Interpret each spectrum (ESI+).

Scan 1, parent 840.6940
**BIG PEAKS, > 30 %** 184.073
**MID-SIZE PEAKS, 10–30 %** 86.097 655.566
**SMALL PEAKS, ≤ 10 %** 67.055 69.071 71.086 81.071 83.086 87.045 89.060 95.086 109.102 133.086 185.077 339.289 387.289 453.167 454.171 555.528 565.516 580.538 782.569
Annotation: Fragments with one fitting formula: 109.102 C8H13+, 95.086 C7H11+, 89.060 C4H9O2+, 86.097 C5H12N+, 81.071 C6H9+, 71.086 C5H11+, 67.055 C5H7+. Energy setting: 25.

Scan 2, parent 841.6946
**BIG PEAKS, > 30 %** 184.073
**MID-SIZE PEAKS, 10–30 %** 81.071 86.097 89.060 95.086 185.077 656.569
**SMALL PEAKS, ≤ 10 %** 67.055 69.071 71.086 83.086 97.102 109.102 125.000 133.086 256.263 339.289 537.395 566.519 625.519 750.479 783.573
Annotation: Fragments with one fitting formula: 109.102 C8H13+, 97.102 C7H13+, 95.086 C7H11+, 89.060 C4H9O2+, 86.097 C5H12N+, 81.071 C6H9+, 71.086 C5H11+, 69.071 C5H9+, 67.055 C5H7+. Energy setting: 25.

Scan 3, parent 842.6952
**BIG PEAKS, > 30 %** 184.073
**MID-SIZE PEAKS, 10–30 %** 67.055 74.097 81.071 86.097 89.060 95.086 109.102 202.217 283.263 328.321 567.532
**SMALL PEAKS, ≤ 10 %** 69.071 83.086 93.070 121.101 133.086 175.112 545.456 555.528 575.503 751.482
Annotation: Fragments with one fitting formula: 109.102 C8H13+, 95.086 C7H11+, 93.070 C7H9+, 89.060 C4H9O2+, 86.097 C5H12N+, 83.086 C6H11+, 81.071 C6H9+, 74.097 C4H12N+, 69.071 C5H9+, 67.055 C5H7+. Often a marker: 89.060 (polyethylene glycol unit); isomers are possible. Energy setting: 25.

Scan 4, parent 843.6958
**BIG PEAKS, > 30 %** 184.073 627.535 752.469
**MID-SIZE PEAKS, 10–30 %** 67.055 [C5H7+] 69.071 [C5H9+] 74.097 [C4H12N+] 81.071 [C6H9+] 83.086 [C6H11+] 86.097 [C5H12N+] 89.060 95.086 [C7H11+] 109.102 [C8H13+] 202.216 283.263 328.321 329.324 537.395 [C28H58O7P+] 738.472 752.972 789.507 798.020 798.522
Annotation: Tentatively the lipid PC O-40:3 (C48H92NO7P, [M+NH4]+). Energy setting: 25.

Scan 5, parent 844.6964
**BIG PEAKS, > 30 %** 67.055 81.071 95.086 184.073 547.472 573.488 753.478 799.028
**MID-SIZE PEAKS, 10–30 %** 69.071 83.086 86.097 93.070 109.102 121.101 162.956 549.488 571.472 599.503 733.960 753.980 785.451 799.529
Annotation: Fragments with one fitting formula: 109.102 C8H13+, 95.086 C7H11+, 93.070 C7H9+, 86.097 C5H12N+, 83.086 C6H11+, 81.071 C6H9+, 69.071 C5H9+, 67.055 C5H7+. Energy setting: 25.

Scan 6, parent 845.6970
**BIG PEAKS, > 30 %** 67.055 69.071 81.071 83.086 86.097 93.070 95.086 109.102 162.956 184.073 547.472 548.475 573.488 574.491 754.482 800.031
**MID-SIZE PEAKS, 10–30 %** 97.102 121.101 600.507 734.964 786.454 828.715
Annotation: Fragments with one fitting formula: 109.102 C8H13+, 97.102 C7H13+, 95.086 C7H11+, 93.070 C7H9+, 86.097 C5H12N+, 83.086 C6H11+, 81.071 C6H9+, 69.071 C5H9+, 67.055 C5H7+. Energy setting: 25.

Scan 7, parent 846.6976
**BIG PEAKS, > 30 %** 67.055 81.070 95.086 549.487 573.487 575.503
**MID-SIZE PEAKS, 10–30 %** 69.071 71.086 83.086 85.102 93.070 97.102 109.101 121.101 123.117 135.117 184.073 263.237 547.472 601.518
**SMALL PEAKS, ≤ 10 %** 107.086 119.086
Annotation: Fragments with one fitting formula: 107.086 C8H11+, 97.102 C7H13+, 95.086 C7H11+, 93.070 C7H9+, 85.102 C6H13+, 83.086 C6H11+, 81.070 C6H9+, 71.086 C5H11+, 69.071 C5H9+, 67.055 C5H7+. Energy setting: 25.

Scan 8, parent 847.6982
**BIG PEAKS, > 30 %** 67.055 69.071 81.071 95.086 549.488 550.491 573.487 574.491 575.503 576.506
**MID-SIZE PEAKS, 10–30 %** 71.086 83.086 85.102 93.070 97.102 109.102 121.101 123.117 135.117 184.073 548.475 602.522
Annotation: Fragments with one fitting formula: 109.102 C8H13+, 97.102 C7H13+, 95.086 C7H11+, 93.070 C7H9+, 85.102 C6H13+, 83.086 C6H11+, 81.071 C6H9+, 71.086 C5H11+, 69.071 C5H9+, 67.055 C5H7+. Energy setting: 25.

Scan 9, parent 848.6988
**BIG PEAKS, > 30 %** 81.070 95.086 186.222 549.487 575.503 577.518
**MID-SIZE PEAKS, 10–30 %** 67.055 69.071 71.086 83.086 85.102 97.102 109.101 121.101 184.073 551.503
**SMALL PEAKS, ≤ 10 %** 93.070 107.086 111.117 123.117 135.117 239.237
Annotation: Fragments with one fitting formula: 107.086 C8H11+, 97.102 C7H13+, 95.086 C7H11+, 93.070 C7H9+, 85.102 C6H13+, 83.086 C6H11+, 81.070 C6H9+, 71.086 C5H11+, 69.071 C5H9+, 67.055 C5H7+. Energy setting: 25.

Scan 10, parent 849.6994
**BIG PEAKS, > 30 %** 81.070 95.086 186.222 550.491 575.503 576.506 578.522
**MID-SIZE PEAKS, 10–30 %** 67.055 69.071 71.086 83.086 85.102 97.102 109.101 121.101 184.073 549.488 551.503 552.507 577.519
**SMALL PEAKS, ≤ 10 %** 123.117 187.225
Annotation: Fragments with one fitting formula: 109.101 C8H13+, 97.102 C7H13+, 95.086 C7H11+, 85.102 C6H13+, 83.086 C6H11+, 81.070 C6H9+, 71.086 C5H11+, 69.071 C5H9+, 67.055 C5H7+. Energy setting: 25.

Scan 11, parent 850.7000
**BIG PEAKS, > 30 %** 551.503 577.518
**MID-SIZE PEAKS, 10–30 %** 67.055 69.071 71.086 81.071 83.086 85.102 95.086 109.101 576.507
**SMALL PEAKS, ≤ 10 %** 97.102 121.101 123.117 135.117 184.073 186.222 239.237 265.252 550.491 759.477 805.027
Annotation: Fragments with one fitting formula: 109.101 C8H13+, 97.102 C7H13+, 95.086 C7H11+, 85.102 C6H13+, 83.086 C6H11+, 81.071 C6H9+, 71.086 C5H11+, 69.071 C5H9+, 67.055 C5H7+. Energy setting: 25.

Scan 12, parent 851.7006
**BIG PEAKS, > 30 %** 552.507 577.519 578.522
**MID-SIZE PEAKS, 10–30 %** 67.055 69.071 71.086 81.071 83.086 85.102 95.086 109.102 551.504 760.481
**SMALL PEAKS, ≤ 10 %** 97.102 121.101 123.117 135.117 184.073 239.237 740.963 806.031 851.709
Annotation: Fragments with one fitting formula: 109.102 C8H13+, 97.102 C7H13+, 95.086 C7H11+, 85.102 C6H13+, 83.086 C6H11+, 81.071 C6H9+, 71.086 C5H11+, 69.071 C5H9+, 67.055 C5H7+. Energy setting: 25.

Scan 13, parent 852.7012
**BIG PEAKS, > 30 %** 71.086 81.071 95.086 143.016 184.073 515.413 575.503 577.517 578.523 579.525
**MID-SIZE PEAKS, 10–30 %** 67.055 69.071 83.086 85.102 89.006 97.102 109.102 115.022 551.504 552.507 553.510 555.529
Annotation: Fragments with one fitting formula: 109.102 C8H13+, 97.102 C7H13+, 95.086 C7H11+, 85.102 C6H13+, 83.086 C6H11+, 81.071 C6H9+, 71.086 C5H11+, 69.071 C5H9+, 67.055 C5H7+. Energy setting: 25.

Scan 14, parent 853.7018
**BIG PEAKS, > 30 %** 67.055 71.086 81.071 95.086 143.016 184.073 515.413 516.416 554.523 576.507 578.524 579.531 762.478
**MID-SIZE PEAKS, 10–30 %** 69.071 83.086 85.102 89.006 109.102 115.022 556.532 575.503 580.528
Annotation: Fragments with one fitting formula: 109.102 C8H13+, 95.086 C7H11+, 85.102 C6H13+, 83.086 C6H11+, 81.071 C6H9+, 71.086 C5H11+, 69.071 C5H9+, 67.055 C5H7+. Energy setting: 25.

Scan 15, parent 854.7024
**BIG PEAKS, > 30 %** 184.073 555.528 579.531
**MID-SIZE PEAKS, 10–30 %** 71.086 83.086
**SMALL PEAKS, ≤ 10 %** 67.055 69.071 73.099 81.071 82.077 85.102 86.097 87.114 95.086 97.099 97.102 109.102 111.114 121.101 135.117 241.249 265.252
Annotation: Fragments with one fitting formula: 109.102 C8H13+, 97.102 C7H13+, 95.086 C7H11+, 86.097 C5H12N+, 85.102 C6H13+, 83.086 C6H11+, 81.071 C6H9+, 71.086 C5H11+, 69.071 C5H9+, 67.055 C5H7+. Energy setting: 25.

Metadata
Organism: Mus musculus
MS platform: Thermo Q Exactive Plus Orbitrap
This injection: material: liver; treatment: 50 nm polystyrene nanoplastic; time: 12 weeks; dose: 100 mg/kg body weight weekly; sample source: Liver; condition: 50 nm
Title: Investigation of Hepatic Lipid Alterations Following and Nanoplastic-Ingestion
Accession: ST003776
